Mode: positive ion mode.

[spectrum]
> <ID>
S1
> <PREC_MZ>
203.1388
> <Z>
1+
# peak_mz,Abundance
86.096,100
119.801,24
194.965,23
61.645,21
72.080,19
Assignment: Composition C9H19N2O3+; not identified further. RT 828 s. Energy setting: 50.
Peak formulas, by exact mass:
- m/z 86.096 C5H12N+
- m/z 72.080 C4H10N+
Possible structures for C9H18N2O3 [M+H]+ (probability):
- Leu-ala, CC(C)CC(N)C(=O)NC(C)C(=O)O 0.29
- Ala-Ile, CCC(C)C(NC(=O)C(C)N)C(=O)O 0.05
- Ala-Leu, CC(C)CC(NC(=O)C(C)N)C(=O)O 0.05
- other 0.61

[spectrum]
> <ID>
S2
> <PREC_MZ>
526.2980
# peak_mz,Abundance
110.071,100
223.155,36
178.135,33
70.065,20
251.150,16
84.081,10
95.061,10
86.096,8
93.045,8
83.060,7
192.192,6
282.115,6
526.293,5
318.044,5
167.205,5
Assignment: C23H40N7O7+; most likely C23H39N7O7 as [M+H]+. No structure assigned. RT 829 s. Energy setting: 50.
Peak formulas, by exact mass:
- m/z 526.293 C23H40N7O7+ precursor
- m/z 223.155 C11H19N4O+
- m/z 178.135 C10H16N3+
- m/z 110.071 C5H8N3+
- m/z 95.061 C5H7N2+
- m/z 93.045 C5H5N2+
- m/z 86.096 C5H12N+
- m/z 84.081 C5H10N+
- m/z 83.060 C4H7N2+
- m/z 70.065 C4H8N+
Possible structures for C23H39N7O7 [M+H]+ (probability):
- CCC(C)C(NC(=O)C(N)Cc1cnc[nH]1)C(=O)NC(CCCCN)C(=O)NC(CCC(=O)O)C(=O)O 0.08
- CCC(C)C(NC(=O)C(N)Cc1cnc[nH]1)C(=O)NC(CCC(=O)O)C(=O)NC(CCCCN)C(=O)O (in silico) 0.04
- CC(C)CC(NC(=O)C(N)Cc1cnc[nH]1)C(=O)NC(CCC(=O)O)C(=O)NC(CCCCN)C(=O)O (in silico) 0.03
- other 0.85

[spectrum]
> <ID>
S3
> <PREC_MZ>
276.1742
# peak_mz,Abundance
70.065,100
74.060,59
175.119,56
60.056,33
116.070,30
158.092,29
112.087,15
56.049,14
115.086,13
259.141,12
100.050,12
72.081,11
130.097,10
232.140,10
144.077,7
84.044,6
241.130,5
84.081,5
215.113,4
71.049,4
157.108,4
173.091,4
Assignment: C11H23N4O4+; most likely C11H22N4O4 as [M+H]+. No structure assigned. The selected precursor is its M+1 isotope peak. The spectrum may be mixed. RT 829 s. Energy setting: 50.

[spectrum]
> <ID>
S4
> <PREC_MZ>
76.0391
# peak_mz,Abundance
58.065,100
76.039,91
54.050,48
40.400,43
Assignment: Best ion formula, uncertain: C2H6NO2+. A better scan would help confirm this. Much of the strong signal is not assigned to this ion. RT 828 s. Energy setting: 50.

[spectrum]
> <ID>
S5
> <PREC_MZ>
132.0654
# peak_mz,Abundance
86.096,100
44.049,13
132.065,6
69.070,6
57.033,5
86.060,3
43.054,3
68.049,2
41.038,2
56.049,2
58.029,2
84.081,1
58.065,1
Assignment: Composition C5H10NO3+; not identified further. Much of the strong signal is not assigned to this ion. The spectrum may be mixed. RT 830 s. Energy setting: 50.

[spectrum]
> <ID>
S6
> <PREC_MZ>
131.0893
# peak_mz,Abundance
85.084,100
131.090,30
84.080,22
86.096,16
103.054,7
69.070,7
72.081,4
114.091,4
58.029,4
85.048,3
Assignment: Composition C6H12NO2+; not identified further. The selected precursor is its M+1 isotope peak. RT 831 s. Energy setting: 50.

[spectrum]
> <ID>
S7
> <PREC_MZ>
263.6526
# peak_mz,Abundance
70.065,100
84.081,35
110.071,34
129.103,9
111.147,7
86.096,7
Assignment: No formula scored well. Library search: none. RT 831 s. Energy setting: 50.

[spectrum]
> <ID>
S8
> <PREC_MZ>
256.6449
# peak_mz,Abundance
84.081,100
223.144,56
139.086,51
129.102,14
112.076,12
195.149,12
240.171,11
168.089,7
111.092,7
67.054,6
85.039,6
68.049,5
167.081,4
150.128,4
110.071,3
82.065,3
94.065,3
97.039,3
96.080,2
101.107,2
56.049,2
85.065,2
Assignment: No formula scored well. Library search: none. RT 830 s. Energy setting: 50.

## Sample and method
Acquired on: Thermo Orbitrap Exploris 240
Sample: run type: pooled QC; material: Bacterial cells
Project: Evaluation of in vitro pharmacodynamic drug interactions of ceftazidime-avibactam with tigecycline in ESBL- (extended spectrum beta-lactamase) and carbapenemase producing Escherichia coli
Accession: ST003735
